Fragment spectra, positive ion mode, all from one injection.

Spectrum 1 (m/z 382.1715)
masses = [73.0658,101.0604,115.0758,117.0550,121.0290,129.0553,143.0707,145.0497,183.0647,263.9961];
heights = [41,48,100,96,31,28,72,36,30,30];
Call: Fragment formulas: 117.0550 C5H9O3+, 115.0758 C6H11O2+. Tentative composition C15H28NO10+. Confidence 0.56. It comes off at 239 s.

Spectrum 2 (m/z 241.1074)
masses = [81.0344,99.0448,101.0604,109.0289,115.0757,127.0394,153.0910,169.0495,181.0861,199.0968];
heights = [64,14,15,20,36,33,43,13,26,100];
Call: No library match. Formula candidates: C12H17O5+ (76% of fragment height). The first would be C12H16O5 as [M+H]+. If C12H17O5+: assigned ions: 199.0968 C10H15O4+, 181.0861 C10H13O3+, 153.0910 C9H13O2+, 127.0394 C6H7O3+, 115.0757 C6H11O2+, 81.0344 C5H5O+. Neutral losses: C2H2O to 199.0968, C2H4O2 to 181.0861. It comes off at 239 s.

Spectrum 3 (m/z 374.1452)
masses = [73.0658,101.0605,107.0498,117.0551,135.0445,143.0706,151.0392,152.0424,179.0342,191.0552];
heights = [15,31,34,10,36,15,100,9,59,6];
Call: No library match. Formula candidates: C16H24NO9+ (90% of fragment height). If C16H24NO9+: assigned ions: 179.0342 C9H7O4+, 151.0392 C8H7O3+, 135.0445 C8H7O2+, 107.0498 C7H7O+. It comes off at 239 s.

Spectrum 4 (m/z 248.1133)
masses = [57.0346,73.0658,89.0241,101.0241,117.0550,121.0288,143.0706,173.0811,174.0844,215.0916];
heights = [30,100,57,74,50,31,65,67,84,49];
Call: Tentative composition C10H18NO6+. Another ion of the same compound would help confirm this. Confidence 0.67. It comes off at 239 s.

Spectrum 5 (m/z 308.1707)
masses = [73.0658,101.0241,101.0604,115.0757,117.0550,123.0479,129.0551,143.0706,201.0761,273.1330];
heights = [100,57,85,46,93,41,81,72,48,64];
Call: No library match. Formula candidates: C13H26NO7+ (76% of fragment height). The first would be C13H22O7 as [M+NH4]+. If C13H26NO7+: peaks explained: 117.0550 C5H9O3+, 73.0658 C4H9O+. It comes off at 240 s.

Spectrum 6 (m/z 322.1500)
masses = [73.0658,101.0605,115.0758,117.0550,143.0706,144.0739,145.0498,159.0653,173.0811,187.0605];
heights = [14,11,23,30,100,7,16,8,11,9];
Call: Peaks explained: 173.0811 C8H13O4+, 145.0498 C6H9O4+, 117.0550 C5H9O3+, 115.0758 C6H11O2+, 101.0605 C5H9O2+, 73.0658 C4H9O+. Tentative composition C13H24NO8+. Confidence 0.67. It comes off at 240 s.

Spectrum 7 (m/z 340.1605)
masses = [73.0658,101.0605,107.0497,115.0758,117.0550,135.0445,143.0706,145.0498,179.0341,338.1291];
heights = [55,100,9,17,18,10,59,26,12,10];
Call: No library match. Formula candidates: C13H26NO9+ (76% of fragment height). Small ions: 117.0550 C5H9O3+, 115.0758 C6H11O2+, 107.0497 C7H7O+, 101.0605 C5H9O2+. It comes off at 240 s.

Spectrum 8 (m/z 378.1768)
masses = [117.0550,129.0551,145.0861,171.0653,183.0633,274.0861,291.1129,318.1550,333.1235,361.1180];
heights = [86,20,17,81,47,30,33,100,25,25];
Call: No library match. No formula scored well. Small ions: 129.0551 C6H9O3+, 117.0550 C5H9O3+. It comes off at 240 s.

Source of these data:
Species: Fusarium fujikuroi
Acquired on: Q Exactive
Study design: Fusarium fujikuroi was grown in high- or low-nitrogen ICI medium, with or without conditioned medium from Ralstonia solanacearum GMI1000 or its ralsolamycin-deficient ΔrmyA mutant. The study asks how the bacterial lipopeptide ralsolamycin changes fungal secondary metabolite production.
Medium: high-nitrogen ICI medium (60 mM NH4NO3)
Treatment: unconditioned medium control
Material: culture extract
Dataset: Fusarium
Keywords: Co-Culture 10% ICI 100% ICI
